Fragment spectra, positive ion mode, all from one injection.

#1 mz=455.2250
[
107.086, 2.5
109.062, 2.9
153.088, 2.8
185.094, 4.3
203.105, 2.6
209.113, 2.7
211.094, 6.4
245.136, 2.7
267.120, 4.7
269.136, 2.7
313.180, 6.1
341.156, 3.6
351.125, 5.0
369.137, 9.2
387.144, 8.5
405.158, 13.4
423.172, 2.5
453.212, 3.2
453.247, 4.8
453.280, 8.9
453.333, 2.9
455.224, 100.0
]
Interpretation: Best ion formula, uncertain: C21H36NaO9+. This scan alone may not settle the call. Eluted at 5.0 min.

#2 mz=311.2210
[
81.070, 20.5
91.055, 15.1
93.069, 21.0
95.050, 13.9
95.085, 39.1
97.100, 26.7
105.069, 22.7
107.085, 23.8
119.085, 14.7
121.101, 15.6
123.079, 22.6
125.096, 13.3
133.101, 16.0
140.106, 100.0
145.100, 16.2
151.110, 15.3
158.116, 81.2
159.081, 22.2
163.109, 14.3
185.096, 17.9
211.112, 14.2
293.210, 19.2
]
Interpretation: Composition C18H31O4+; not identified further. Estimated probability 0.98. Eluted at 5.0 min.
Peaks:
- 81.070: C6H9+
- 91.055: C7H7+
- 93.069: C7H9+
- 95.085: C7H11+
- 97.100: C7H13+
- 105.069: C8H9+
- 107.085: C8H11+
- 119.085: C9H11+
- 121.101: C9H13+
- 123.079: C8H11O+
- 125.096: C8H13O+
- 145.100: C11H13+
- 151.110: C10H15O+
- 293.210: C18H29O3+

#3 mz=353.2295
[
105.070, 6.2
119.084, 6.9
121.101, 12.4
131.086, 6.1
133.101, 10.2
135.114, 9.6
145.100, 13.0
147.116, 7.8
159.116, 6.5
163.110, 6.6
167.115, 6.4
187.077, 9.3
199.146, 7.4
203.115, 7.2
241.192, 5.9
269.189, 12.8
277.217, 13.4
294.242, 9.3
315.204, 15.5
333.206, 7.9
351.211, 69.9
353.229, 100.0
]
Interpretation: Composition C20H33O5+; not identified further. This scan alone may not settle the call. Eluted at 5.1 min.

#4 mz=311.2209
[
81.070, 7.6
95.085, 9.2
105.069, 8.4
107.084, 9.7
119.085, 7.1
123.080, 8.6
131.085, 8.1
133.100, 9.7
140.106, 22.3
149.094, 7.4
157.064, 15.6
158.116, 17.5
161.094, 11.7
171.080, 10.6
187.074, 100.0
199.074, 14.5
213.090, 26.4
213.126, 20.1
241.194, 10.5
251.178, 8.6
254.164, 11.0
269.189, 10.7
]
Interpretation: Best ion formula, uncertain: C18H31O4+. Some main peaks are unassigned, so the spectrum may be mixed. Eluted at 5.1 min.

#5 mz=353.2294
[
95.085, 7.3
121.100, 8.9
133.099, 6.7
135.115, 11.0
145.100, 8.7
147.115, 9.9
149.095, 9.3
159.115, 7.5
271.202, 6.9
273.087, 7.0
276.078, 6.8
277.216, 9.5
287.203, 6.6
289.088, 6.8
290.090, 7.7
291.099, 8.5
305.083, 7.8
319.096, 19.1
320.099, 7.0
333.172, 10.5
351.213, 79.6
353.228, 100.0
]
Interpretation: Composition C20H33O5+; not identified further. This scan alone may not settle the call. Eluted at 5.1 min.

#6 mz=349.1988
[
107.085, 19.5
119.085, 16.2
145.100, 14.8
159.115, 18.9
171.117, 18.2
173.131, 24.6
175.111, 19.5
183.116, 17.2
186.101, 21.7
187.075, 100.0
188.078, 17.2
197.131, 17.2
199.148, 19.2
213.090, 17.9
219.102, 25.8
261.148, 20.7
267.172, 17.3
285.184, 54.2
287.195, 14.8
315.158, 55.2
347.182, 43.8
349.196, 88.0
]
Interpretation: Formula candidates: C20H29O5+, score 0.55. The first would be C20H28O5 as [M+H]+. Assuming C20H29O5+: fragment formulas: 315.158 C19H23O4+, 285.184 C19H25O2+, 267.172 C19H23O+, 261.148 C16H21O3+, 197.131 C15H17+, 187.075 C12H11O2+, 183.116 C14H15+, 175.111 C12H15O+, 173.131 C13H17+, 171.117 C13H15+, 159.115 C12H15+, 145.100 C11H13+, 119.085 C9H11+, 107.085 C8H11+. Eluted at 5.2 min.

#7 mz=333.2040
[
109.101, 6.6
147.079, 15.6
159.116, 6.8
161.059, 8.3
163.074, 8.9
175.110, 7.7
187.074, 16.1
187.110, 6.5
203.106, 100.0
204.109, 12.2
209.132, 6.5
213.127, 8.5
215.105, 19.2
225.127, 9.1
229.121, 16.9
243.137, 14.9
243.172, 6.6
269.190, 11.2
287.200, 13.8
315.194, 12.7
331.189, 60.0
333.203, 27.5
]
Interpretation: Composition C20H29O4+; not identified further. This scan alone may not settle the call. Estimated probability 0.93. Eluted at 5.2 min.
Peaks:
- 109.101: C8H13+
- 147.079: C10H11O+
- 159.116: C12H15+
- 161.059: C10H9O2+
- 163.074: C10H11O2+
- 187.074: C12H11O2+
- 187.110: C13H15O+
- 203.106: C13H15O2+
- 213.127: C15H17O+
- 215.105: C14H15O2+
- 229.121: C15H17O2+
- 243.137: C16H19O2+
- 243.172: C17H23O+
- 269.190: C19H25O+
- 287.200: C19H27O2+
- 315.194: C20H27O3+
- 333.203: C20H29O4+ (precursor)

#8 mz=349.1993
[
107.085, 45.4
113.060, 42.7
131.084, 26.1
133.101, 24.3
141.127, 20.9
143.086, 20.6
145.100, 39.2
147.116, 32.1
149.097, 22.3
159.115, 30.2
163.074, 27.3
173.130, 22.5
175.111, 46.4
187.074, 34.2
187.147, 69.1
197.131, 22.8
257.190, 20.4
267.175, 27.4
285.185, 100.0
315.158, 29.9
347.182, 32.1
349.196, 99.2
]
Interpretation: Losses from the precursor: C6H10O5 to 187.147. Fragments with one fitting formula: 147.116 C11H15+, 145.100 C11H13+, 141.127 C9H17O+, 131.084 C10H11+, 113.060 C6H9O2+, 107.085 C8H11+. Eluted at 5.2 min.

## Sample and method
Species: Mus musculus
MS platform: maXis
Preparation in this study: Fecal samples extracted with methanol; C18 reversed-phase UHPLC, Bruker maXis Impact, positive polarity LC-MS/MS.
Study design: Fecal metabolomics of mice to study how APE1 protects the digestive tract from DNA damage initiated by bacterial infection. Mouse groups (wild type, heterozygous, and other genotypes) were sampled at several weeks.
Run details: extract: methanol; material: feces; method: C18 RP-UHPLC, positive mode, maXis Impact
Study: SEED Mouse Fecal
Accession: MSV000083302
